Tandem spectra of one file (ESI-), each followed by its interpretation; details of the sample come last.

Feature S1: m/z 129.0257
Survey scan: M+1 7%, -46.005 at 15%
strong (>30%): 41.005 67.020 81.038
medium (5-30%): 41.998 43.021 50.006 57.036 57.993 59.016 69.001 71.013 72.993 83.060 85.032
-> Small ions: 57.036 C3H5O-. Elutes at 109 s.

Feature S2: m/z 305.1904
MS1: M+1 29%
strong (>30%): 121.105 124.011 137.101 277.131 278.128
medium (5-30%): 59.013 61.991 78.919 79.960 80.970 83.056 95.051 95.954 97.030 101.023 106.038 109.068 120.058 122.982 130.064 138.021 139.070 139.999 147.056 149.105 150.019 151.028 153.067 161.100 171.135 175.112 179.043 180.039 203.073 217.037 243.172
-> Small ions: 121.105 C9H13-, 59.013 C2H3O2-. Elutes at 108 s.

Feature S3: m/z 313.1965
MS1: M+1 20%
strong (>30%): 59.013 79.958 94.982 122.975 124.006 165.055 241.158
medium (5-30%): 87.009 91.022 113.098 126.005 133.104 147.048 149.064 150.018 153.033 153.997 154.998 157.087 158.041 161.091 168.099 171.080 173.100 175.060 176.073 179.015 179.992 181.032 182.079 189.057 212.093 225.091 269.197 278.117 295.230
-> Small ions: 87.009 C3H3O3-, 59.013 C2H3O2-. Elutes at 108 s.

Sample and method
Source: Haliotis discus hannai
Mass spectrometer: ABI Sciex 5600 TripleTOF
Study design: Juvenile Pacific abalone were acclimated at 10 °C or 30 °C for 62 days, then exposed to acute 31 °C heat stress. Hepatopancreas metabolomes were compared before and after heat exposure to study metabolic adaptation to heat.
Sample metadata: method: negative ion mode, HILIC; acclimation: 30 °C for 62 days; treatment: 31 °C acute heat for 3 hours; material: hepatopancreas; chromatography: HILIC; Acquity UPLC BEH Amide (100 x 2.1mm, 1.7µm)
Data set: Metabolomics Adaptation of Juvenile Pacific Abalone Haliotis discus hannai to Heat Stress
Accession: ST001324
